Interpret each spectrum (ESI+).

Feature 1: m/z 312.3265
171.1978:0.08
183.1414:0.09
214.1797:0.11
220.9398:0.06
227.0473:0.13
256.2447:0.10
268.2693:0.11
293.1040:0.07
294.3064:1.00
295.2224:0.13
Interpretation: Best ion formula, uncertain: C20H42NO+. Much of the strong signal is not assigned to this ion. Eluted at 598 s.

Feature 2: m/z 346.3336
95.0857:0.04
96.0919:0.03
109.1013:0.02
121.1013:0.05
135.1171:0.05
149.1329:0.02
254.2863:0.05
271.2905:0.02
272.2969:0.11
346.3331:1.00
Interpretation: Small ions: 135.1171 C10H15+, 121.1013 C9H13+, 109.1013 C8H13+, 95.0857 C7H11+. Eluted at 601 s.

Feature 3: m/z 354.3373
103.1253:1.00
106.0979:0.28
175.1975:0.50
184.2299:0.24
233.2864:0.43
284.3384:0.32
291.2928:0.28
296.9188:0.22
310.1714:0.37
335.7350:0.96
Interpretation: Best ion formula, uncertain: C22H44NO2+. A better scan would help confirm this. Much of the strong signal is not assigned to this ion. Eluted at 602 s.

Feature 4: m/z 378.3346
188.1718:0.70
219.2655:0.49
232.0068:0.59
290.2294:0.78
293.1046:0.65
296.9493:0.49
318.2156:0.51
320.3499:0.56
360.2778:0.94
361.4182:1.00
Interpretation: Ion formula C22H45NNaO2+; adduct and structure open. This ion alone may not settle the call. Much of the strong signal is not assigned to this ion. Eluted at 603 s.

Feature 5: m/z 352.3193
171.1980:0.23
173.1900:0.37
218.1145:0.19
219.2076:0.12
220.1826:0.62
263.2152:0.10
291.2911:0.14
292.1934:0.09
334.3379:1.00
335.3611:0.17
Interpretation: Best ion formula, uncertain: C20H43NNaO2+. This ion alone may not settle the call. Much of the strong signal is not assigned to this ion. Eluted at 604 s.

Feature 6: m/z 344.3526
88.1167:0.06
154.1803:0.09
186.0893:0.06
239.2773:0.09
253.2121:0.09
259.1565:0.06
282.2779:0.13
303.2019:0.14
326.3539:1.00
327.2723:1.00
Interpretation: Best ion formula, uncertain: C21H46NO2+. Much of the strong signal is not assigned to this ion. Eluted at 606 s.

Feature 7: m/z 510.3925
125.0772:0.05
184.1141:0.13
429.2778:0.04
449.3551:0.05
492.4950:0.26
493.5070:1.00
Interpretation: Best ion formula, uncertain: C26H57NO6P+. Much of the strong signal is not assigned to this ion. Eluted at 611 s.

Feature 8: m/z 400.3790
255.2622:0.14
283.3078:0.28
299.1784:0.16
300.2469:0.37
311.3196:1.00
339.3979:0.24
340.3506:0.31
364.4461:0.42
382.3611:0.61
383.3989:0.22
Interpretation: C24H50NO3+; most likely C24H49NO3 as [M+H]+. No structure assigned. Much of the strong signal is not assigned to this ion. Eluted at 612 s.

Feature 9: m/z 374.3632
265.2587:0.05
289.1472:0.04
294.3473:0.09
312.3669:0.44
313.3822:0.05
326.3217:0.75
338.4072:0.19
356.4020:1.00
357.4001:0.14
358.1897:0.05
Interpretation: Best ion formula, uncertain: C22H48NO3+. Much of the strong signal is not assigned to this ion. Eluted at 614 s.

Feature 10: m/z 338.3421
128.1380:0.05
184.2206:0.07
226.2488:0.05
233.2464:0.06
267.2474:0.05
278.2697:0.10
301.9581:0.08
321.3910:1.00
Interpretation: Best ion formula, uncertain: C22H44NO+. A better scan would help confirm this. Much of the strong signal is not assigned to this ion. Eluted at 618 s.

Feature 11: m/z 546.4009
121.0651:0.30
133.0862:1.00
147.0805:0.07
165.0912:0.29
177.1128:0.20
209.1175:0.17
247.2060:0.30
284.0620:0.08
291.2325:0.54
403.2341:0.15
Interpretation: [M+NH4]+ of C29H52O8; a weak lead is CCCCCCCCCc1ccc(OCCOCCOCCOCCOCCOCCOCCO)cc1 or something close to it. Eluted at 621 s.
Candidates for C29H52O8 [M+NH4]+, with the chance of each: 0.21 CCCCCCCCCc1ccc(OCCOCCOCCOCCOCCOCCOCCO)cc1 | 0.17 CCCCCCC(C)(C)c1ccc(OCCOCCOCCOCCOCCOCCOCCO)cc1 | 0.62 something else
Fragment ions: m/z 403.2341 C20H35O8+ | m/z 291.2325 C19H31O2+ | m/z 247.2060 C17H27O+ | m/z 209.1175 C12H17O3+ | m/z 165.0912 C10H13O2+ | m/z 147.0805 C10H11O+ | m/z 121.0651 C8H9O+

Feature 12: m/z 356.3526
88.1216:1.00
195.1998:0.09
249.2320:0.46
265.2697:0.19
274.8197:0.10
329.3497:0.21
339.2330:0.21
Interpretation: Ion formula C22H46NO2+; adduct and structure open. Much of the strong signal is not assigned to this ion. Eluted at 625 s.

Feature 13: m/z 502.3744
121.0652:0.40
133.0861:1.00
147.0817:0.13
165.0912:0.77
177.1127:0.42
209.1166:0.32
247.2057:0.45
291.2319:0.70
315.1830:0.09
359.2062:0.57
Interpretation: [M+NH4]+ of C27H48O7; a weak lead is CCCCCCCCCc1ccc(OCCOCCOCCOCCOCCOCCO)cc1 or something close to it. Likely class: Benzene and substituted derivatives. Eluted at 631 s.
Candidates for C27H48O7 [M+NH4]+, with the chance of each: 0.37 CCCCCCCCCc1ccc(OCCOCCOCCOCCOCCOCCO)cc1 | 0.29 CCCCCCC(C)(C)c1ccc(OCCOCCOCCOCCOCCOCCO)cc1 | 0.04 CCC(C)CCC(CC)c1ccc(OCCOCCOCCOCCOCCOCCO)cc1 | 0.30 something else
Fragment ions: m/z 359.2062 C18H31O7+ | m/z 247.2057 C17H27O+ | m/z 209.1166 C12H17O3+ | m/z 165.0912 C10H13O2+ | m/z 121.0652 C8H9O+

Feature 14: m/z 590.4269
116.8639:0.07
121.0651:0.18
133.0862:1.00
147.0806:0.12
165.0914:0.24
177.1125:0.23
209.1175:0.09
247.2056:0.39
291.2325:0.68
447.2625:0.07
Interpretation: [M+NH4]+ of C31H56O9; a weak lead is CCCCCCCCCc1ccc(OCCOCCOCCOCCOCCOCCOCCOCCO)cc1 or something close to it. Eluted at 634 s.
Candidates for C31H56O9 [M+NH4]+, with the chance of each: 0.33 CCCCCCCCCc1ccc(OCCOCCOCCOCCOCCOCCOCCOCCO)cc1 | 0.04 CCC(C)CCC(CC)c1ccc(OCCOCCOCCOCCOCCOCCOCCOCCO)cc1 | 0.04 CCCCCCC(C)(C)c1ccc(OCCOCCOCCOCCOCCOCCOCCOCCO)cc1 | 0.03 CCCCC(CCCC)c1ccc(OCCOCCOCCOCCOCCOCCOCCOCCO)cc1 | 0.56 something else
Fragment ions: m/z 291.2325 C19H31O2+ | m/z 247.2056 C17H27O+ | m/z 209.1175 C12H17O3+ | m/z 165.0914 C10H13O2+ | m/z 147.0806 C10H11O+ | m/z 121.0651 C8H9O+

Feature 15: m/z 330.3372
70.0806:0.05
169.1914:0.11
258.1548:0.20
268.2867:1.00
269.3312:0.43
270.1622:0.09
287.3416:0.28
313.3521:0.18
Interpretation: Best ion formula, uncertain: C20H44NO2+. Much of the strong signal is not assigned to this ion. Eluted at 635 s.

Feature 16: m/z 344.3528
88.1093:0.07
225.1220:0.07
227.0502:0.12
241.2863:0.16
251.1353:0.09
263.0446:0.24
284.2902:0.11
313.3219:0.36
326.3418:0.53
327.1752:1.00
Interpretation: Best ion formula, uncertain: C21H46NO2+. Much of the strong signal is not assigned to this ion. Eluted at 635 s.

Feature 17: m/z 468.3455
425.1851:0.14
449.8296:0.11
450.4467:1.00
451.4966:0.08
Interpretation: Best ion formula, uncertain: C23H51NO6P+. Much of the strong signal is not assigned to this ion. Eluted at 636 s.

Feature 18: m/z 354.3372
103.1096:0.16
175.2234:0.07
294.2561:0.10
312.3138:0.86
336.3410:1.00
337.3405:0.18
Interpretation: Ion formula C22H44NO2+; adduct and structure open. A better scan would help confirm this. Much of the strong signal is not assigned to this ion. Eluted at 640 s.

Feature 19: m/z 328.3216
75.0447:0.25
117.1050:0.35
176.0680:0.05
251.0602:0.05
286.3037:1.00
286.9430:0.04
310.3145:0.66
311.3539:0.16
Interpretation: Ion formula C20H42NO2+; adduct and structure open. A better scan would help confirm this. Much of the strong signal is not assigned to this ion. Eluted at 650 s.

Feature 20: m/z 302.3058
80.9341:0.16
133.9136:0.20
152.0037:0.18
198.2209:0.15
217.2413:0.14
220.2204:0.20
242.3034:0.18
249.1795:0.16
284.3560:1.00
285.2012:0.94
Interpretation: Ion formula C18H40NO2+; adduct and structure open. Much of the strong signal is not assigned to this ion. Eluted at 651 s.

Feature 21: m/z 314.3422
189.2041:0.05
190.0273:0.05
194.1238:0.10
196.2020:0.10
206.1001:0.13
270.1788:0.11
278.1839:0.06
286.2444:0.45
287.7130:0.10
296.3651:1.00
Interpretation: Best ion formula, uncertain: C20H44NO+. Much of the strong signal is not assigned to this ion. Eluted at 651 s.

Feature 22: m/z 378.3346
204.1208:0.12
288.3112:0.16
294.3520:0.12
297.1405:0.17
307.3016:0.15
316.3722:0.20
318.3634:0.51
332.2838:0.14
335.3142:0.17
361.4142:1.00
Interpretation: Ion formula C22H45NNaO2+; adduct and structure open. This ion alone may not settle the call. Much of the strong signal is not assigned to this ion. Eluted at 652 s.

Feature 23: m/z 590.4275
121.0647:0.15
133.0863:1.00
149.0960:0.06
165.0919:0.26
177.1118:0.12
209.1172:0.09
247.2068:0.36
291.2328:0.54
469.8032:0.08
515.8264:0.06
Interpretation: [M+NH4]+ of C31H56O9; a weak lead is CCCCCCCCCc1ccc(OCCOCCOCCOCCOCCOCCOCCOCCO)cc1 or something close to it. Eluted at 656 s.
Candidates for C31H56O9 [M+NH4]+, with the chance of each: 0.33 CCCCCCCCCc1ccc(OCCOCCOCCOCCOCCOCCOCCOCCO)cc1 | 0.04 CCC(C)CCC(CC)c1ccc(OCCOCCOCCOCCOCCOCCOCCOCCO)cc1 | 0.04 CCCCCCC(C)(C)c1ccc(OCCOCCOCCOCCOCCOCCOCCOCCO)cc1 | 0.03 CCCCC(CCCC)c1ccc(OCCOCCOCCOCCOCCOCCOCCOCCO)cc1 | 0.56 something else
Fragment ions: m/z 291.2328 C19H31O2+ | m/z 247.2068 C17H27O+ | m/z 209.1172 C12H17O3+ | m/z 165.0919 C10H13O2+ | m/z 149.0960 C10H13O+ | m/z 121.0647 C8H9O+

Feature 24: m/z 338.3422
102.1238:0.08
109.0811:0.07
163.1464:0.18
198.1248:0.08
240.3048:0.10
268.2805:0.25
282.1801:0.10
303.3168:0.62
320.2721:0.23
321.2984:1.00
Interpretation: Best ion formula, uncertain: C22H44NO+. A better scan would help confirm this. Much of the strong signal is not assigned to this ion. Eluted at 657 s.

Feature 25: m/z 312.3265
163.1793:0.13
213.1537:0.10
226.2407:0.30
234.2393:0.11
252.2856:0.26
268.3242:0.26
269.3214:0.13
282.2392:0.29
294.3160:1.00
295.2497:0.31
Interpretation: Ion formula C20H42NO+; adduct and structure open. Much of the strong signal is not assigned to this ion. Eluted at 658 s.

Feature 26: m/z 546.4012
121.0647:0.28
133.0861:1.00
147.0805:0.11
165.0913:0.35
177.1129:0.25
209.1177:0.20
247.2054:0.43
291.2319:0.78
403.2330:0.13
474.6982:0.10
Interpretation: [M+NH4]+ of C29H52O8; a weak lead is CCCCCCCCCc1ccc(OCCOCCOCCOCCOCCOCCOCCO)cc1 or something close to it. Eluted at 663 s.
Candidates for C29H52O8 [M+NH4]+, with the chance of each: 0.21 CCCCCCCCCc1ccc(OCCOCCOCCOCCOCCOCCOCCO)cc1 | 0.17 CCCCCCC(C)(C)c1ccc(OCCOCCOCCOCCOCCOCCOCCO)cc1 | 0.62 something else
Fragment ions: m/z 403.2330 C20H35O8+ | m/z 291.2319 C19H31O2+ | m/z 247.2054 C17H27O+ | m/z 209.1177 C12H17O3+ | m/z 165.0913 C10H13O2+ | m/z 147.0805 C10H11O+ | m/z 121.0647 C8H9O+

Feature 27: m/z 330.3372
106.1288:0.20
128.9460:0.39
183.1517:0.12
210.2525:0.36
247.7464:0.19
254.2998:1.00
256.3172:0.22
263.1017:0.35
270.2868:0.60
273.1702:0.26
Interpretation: Best ion formula, uncertain: C20H44NO2+. Much of the strong signal is not assigned to this ion. Eluted at 665 s.

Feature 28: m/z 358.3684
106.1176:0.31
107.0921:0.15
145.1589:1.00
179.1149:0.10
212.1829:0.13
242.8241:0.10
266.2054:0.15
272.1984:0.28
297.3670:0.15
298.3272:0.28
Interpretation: [M+NH4]+ of C22H44O2; a weak lead is Butyl stearate, CCCCCCCCCCCCCCCCCC(=O)OCCCC or something close to it. Eluted at 667 s.

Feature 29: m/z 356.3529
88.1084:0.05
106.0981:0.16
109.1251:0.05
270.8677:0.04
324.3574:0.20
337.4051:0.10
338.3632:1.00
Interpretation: Ion formula C22H46NO2+; adduct and structure open. Much of the strong signal is not assigned to this ion. Eluted at 675 s.

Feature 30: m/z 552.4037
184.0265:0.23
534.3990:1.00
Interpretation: Ion formula C28H59NO7P+; adduct and structure open. A better scan would help confirm this. Eluted at 678 s.

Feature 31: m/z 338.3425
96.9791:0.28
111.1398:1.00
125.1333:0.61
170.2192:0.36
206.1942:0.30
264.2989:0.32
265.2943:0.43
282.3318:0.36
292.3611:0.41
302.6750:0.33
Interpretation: Best ion formula, uncertain: C22H44NO+. A better scan would help confirm this. Much of the strong signal is not assigned to this ion. Eluted at 678 s.

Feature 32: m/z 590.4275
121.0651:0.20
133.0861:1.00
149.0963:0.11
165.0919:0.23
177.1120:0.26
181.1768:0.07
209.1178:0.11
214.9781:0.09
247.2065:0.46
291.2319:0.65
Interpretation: [M+NH4]+ of C31H56O9; a weak lead is CCCCCCCCCc1ccc(OCCOCCOCCOCCOCCOCCOCCOCCO)cc1 or something close to it. Eluted at 678 s.
Candidates for C31H56O9 [M+NH4]+, with the chance of each: 0.34 CCCCCCCCCc1ccc(OCCOCCOCCOCCOCCOCCOCCOCCO)cc1 | 0.04 CCC(C)CCC(CC)c1ccc(OCCOCCOCCOCCOCCOCCOCCOCCO)cc1 | 0.04 CCCCCCC(C)(C)c1ccc(OCCOCCOCCOCCOCCOCCOCCOCCO)cc1 | 0.03 CCCCC(CCCC)c1ccc(OCCOCCOCCOCCOCCOCCOCCOCCO)cc1 | 0.55 something else
Fragment ions: m/z 291.2319 C19H31O2+ | m/z 247.2065 C17H27O+ | m/z 209.1178 C12H17O3+ | m/z 165.0919 C10H13O2+ | m/z 149.0963 C10H13O+ | m/z 121.0651 C8H9O+

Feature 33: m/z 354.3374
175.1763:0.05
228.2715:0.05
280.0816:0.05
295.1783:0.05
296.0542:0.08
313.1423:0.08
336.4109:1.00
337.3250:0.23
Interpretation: Best ion formula, uncertain: C22H44NO2+. A better scan would help confirm this. Much of the strong signal is not assigned to this ion. Eluted at 680 s.

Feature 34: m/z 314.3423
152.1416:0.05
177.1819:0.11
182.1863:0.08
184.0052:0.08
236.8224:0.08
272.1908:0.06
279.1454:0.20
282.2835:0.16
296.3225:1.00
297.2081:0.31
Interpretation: Best ion formula, uncertain: C20H44NO+. A better scan would help confirm this. Much of the strong signal is not assigned to this ion. Eluted at 682 s.

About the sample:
Source: Homo sapiens
MS platform: LTQ Orbitrap Velos
Study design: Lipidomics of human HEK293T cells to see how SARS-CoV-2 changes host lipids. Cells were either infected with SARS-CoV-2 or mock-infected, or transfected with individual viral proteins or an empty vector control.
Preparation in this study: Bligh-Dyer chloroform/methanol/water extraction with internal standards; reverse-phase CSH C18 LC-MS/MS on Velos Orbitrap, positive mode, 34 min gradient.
Sample metadata: material: cells; strain: HEK293T; time: 48 h
Study: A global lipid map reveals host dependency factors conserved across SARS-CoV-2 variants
